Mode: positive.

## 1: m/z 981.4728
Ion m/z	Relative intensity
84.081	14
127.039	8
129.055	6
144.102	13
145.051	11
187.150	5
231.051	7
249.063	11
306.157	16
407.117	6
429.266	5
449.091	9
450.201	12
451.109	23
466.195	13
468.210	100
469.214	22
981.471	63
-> Small ions: 129.055 C6H9O3+, 127.039 C6H7O3+, 84.081 C5H10N+. RT = 5.3 min

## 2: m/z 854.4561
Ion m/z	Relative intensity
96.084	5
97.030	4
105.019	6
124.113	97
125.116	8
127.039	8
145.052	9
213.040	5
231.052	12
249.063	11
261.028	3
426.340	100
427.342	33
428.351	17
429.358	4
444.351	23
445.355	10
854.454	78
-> Small ions: 124.113 C8H14N+, 105.019 C3H5O4+. RT = 5.3 min

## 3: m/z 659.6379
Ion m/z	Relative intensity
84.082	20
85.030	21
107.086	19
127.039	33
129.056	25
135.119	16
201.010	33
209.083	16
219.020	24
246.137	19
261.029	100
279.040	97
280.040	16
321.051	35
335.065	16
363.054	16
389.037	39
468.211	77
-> Small ions: 129.056 C6H9O3+, 127.039 C6H7O3+, 107.086 C8H11+. RT = 5.3 min

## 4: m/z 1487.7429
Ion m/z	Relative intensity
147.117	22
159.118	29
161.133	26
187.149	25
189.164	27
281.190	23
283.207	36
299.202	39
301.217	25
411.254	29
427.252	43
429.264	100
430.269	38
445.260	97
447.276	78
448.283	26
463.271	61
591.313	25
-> Small ions: 161.133 C12H17+, 147.117 C11H15+. RT = 5.4 min

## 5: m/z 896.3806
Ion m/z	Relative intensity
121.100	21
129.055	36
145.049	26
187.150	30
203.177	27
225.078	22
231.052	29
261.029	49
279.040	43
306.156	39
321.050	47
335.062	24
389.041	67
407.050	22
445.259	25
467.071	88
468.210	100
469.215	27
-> Small ions: 129.055 C6H9O3+. RT = 5.4 min

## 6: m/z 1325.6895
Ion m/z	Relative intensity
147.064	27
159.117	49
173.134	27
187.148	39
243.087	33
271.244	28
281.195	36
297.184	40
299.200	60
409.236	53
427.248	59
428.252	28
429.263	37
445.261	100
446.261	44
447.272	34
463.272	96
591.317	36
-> Small ions: 159.117 C12H15+. RT = 5.4 min

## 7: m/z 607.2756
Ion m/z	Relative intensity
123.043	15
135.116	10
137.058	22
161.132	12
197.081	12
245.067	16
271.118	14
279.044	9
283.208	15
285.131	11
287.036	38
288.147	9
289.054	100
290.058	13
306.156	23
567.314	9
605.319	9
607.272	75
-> Small ions: 135.116 C10H15+. RT = 5.4 min

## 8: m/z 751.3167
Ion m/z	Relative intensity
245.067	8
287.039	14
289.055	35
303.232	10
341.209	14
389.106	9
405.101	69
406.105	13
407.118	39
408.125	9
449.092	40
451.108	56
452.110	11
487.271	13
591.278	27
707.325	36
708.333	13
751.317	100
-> Ion formula probably C35H52NaO16+. RT = 5.4 min.
Fragment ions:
m/z 245.067 C10H13O7+
m/z 287.039 C9H12NaO9+
m/z 289.055 C9H14NaO9+
m/z 303.232 C20H31O2+
m/z 341.209 C20H30NaO3+
m/z 389.106 C14H22NaO11+
m/z 405.101 C14H22NaO12+
m/z 487.271 C28H39O7+
m/z 591.278 C29H44NaO11+ (loss of C6H8O5)
m/z 707.325 C34H52NaO14+ (loss of CO2)
m/z 751.317 precursor

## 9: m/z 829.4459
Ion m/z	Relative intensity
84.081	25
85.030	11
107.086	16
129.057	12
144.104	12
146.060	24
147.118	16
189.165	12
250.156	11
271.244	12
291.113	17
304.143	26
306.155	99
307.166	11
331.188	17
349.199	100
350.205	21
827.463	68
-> Small ions: 107.086 C8H11+, 84.081 C5H10N+. RT = 5.4 min

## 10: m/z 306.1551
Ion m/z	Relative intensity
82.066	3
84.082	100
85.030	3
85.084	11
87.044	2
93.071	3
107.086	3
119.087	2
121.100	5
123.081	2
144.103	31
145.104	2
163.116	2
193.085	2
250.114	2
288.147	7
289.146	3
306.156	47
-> Precursor loses C6H10O5 to 144.103. Small ions: 144.103 C7H14NO2+. RT = 5.4 min

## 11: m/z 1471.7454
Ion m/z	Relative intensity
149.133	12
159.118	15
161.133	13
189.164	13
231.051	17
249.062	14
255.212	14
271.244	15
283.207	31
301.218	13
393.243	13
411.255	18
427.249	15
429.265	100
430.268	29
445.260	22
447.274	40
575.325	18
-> Small ions: 161.133 C12H17+, 159.118 C12H15+, 149.133 C11H17+. RT = 5.4 min

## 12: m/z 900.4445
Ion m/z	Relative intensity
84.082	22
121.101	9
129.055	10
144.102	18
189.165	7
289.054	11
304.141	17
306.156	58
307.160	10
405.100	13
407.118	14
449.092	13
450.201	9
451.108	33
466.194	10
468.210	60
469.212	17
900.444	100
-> Small ions: 144.102 C7H14NO2+, 129.055 C6H9O3+, 121.101 C9H13+. RT = 5.4 min

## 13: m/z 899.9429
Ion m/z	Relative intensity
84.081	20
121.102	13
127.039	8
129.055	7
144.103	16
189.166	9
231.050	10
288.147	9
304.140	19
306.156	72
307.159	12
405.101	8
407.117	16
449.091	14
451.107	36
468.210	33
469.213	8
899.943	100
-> Small ions: 144.103 C7H14NO2+, 129.055 C6H9O3+, 127.039 C6H7O3+, 121.102 C9H13+, 84.081 C5H10N+. RT = 5.5 min

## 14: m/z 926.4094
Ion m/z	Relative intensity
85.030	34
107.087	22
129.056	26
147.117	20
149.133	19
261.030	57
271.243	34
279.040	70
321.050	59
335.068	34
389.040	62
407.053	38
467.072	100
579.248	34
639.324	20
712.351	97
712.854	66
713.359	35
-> Small ions: 149.133 C11H17+, 147.117 C11H15+, 129.056 C6H9O3+. RT = 5.5 min

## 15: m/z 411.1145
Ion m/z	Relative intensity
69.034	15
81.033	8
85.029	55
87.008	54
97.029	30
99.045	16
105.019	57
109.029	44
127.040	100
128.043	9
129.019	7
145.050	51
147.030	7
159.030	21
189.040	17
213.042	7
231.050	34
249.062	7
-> Ion formula probably C15H23O13+. RT = 5.5 min.
Fragment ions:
m/z 69.034 C4H5O+
m/z 81.033 C5H5O+
m/z 85.029 C4H5O2+
m/z 87.008 C3H3O3+
m/z 97.029 C5H5O2+
m/z 99.045 C5H7O2+
m/z 105.019 C3H5O4+
m/z 109.029 C6H5O2+
m/z 127.040 C6H7O3+
m/z 129.019 C5H5O4+
m/z 145.050 C6H9O4+
m/z 147.030 C5H7O5+
m/z 159.030 C6H7O5+
m/z 189.040 C7H9O6+
m/z 231.050 C9H11O7+ (loss of C6H12O6)
Structure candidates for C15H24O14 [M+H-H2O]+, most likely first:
O=C(O)CC(=O)OCC1OC(OC2C(CO)OC(O)C(O)C2O)C(O)C(O)C1O (in silico), p=11%
O=C(O)CC(=O)OCC1OC(OCC2OC(O)C(O)C(O)C2O)C(O)C(O)C1O (in silico), p=6%
not listed, p=83%

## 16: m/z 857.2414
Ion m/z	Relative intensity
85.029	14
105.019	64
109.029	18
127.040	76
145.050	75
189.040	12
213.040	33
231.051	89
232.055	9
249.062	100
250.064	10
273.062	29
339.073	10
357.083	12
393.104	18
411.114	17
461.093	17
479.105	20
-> Small ions: 127.040 C6H7O3+, 109.029 C6H5O2+, 105.019 C3H5O4+, 85.029 C4H5O2+. RT = 5.5 min

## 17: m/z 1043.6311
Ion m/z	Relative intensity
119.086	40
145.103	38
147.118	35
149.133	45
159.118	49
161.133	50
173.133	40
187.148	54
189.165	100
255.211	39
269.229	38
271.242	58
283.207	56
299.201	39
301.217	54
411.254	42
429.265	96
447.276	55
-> Small ions: 173.133 C13H17+, 161.133 C12H17+, 159.118 C12H15+, 149.133 C11H17+, 147.118 C11H15+, 119.086 C9H11+. RT = 5.5 min

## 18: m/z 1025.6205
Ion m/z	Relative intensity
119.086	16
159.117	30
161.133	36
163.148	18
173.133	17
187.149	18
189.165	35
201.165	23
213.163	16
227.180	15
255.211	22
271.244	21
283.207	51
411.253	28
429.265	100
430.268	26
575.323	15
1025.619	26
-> Small ions: 173.133 C13H17+, 163.148 C12H19+, 161.133 C12H17+, 159.117 C12H15+, 119.086 C9H11+. RT = 5.5 min

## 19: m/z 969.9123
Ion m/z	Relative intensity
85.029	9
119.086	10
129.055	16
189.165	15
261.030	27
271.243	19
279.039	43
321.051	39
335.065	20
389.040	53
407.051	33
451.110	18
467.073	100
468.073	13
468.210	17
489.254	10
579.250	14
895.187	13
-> Small ions: 129.055 C6H9O3+, 119.086 C9H11+. RT = 5.5 min

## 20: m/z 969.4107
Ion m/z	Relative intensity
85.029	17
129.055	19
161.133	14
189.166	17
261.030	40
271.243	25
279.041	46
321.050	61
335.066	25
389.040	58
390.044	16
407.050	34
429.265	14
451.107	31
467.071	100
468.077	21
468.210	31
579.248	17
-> Small ions: 161.133 C12H17+, 129.055 C6H9O3+. RT = 5.5 min

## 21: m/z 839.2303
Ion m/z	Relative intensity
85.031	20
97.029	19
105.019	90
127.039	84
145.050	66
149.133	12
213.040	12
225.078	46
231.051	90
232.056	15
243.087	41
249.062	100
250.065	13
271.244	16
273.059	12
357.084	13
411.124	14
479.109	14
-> Ion formula probably C30H47O27+. RT = 5.5 min.
Fragment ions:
m/z 97.029 C5H5O2+
m/z 105.019 C3H5O4+
m/z 127.039 C6H7O3+
m/z 145.050 C6H9O4+
m/z 149.133 C11H17+
m/z 213.040 C9H9O6+
m/z 231.051 C9H11O7+
m/z 243.087 C11H15O6+
m/z 249.062 C9H13O8+
m/z 411.124 C26H19O5+

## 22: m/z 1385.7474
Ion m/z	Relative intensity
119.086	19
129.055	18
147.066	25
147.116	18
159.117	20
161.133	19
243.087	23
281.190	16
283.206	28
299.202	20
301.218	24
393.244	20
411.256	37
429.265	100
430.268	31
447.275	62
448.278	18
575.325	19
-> Ion formula probably C70H113O27+. RT = 5.6 min.
Fragment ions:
m/z 119.086 C9H11+
m/z 129.055 C6H9O3+
m/z 147.066 C6H11O4+
m/z 147.116 C11H15+
m/z 159.117 C12H15+
m/z 161.133 C12H17+
m/z 243.087 C11H15O6+
m/z 281.190 C20H25O+
m/z 283.206 C20H27O+
m/z 299.202 C20H27O2+
m/z 301.218 C20H29O2+
m/z 393.244 C26H33O3+
m/z 411.256 C26H35O4+
m/z 429.265 C26H37O5+
m/z 447.275 C26H39O6+

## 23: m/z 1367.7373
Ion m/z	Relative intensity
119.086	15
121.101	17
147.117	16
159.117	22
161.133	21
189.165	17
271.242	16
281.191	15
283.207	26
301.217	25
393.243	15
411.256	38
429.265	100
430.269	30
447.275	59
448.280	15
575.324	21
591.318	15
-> Ion formula probably C70H111O26+. This ion alone may not settle the call. RT = 5.6 min.
Fragment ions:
m/z 119.086 C9H11+
m/z 121.101 C9H13+
m/z 147.117 C11H15+
m/z 159.117 C12H15+
m/z 161.133 C12H17+
m/z 189.165 C14H21+
m/z 271.242 C20H31+
m/z 281.191 C20H25O+
m/z 283.207 C20H27O+
m/z 301.217 C20H29O2+
m/z 393.243 C26H33O3+
m/z 411.256 C26H35O4+
m/z 429.265 C26H37O5+
m/z 447.275 C26H39O6+

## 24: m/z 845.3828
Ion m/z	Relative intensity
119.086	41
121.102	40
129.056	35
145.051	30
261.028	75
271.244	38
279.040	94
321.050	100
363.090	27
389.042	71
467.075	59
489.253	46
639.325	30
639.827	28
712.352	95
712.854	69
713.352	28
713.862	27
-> Small ions: 145.051 C7H5N4+, 129.056 C6H9O3+, 121.102 C9H13+, 119.086 C9H11+. RT = 5.6 min

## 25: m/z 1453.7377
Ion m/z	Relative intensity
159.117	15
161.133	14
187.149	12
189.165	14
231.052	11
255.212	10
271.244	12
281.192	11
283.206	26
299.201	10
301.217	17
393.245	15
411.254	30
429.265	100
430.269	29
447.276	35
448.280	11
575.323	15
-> Ion formula probably C71H114NaO29+. This ion alone may not settle the call. RT = 5.7 min.
Fragment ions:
m/z 159.117 C12H15+
m/z 161.133 C12H17+
m/z 187.149 C14H19+
m/z 189.165 C14H21+
m/z 255.212 C19H27+
m/z 271.244 C20H31+
m/z 283.206 C20H27O+
m/z 299.201 C20H27O2+
m/z 301.217 C20H29O2+
m/z 393.245 C26H33O3+
m/z 411.254 C26H35O4+
m/z 429.265 C26H37O5+
m/z 447.276 C26H39O6+

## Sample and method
Species named by the depositors: Homo sapiens
Acquired on: maXis
Preparation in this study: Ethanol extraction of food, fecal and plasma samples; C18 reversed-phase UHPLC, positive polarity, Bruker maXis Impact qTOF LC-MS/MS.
Sample: method: C18 RP-UHPLC, positive polarity, Bruker maXis Impact; extract: ethanol; material: green.pepper
Project: CIAO C18-LC-MS/MS Positive Polarity
Tags: fecal, plasma, food
MassIVE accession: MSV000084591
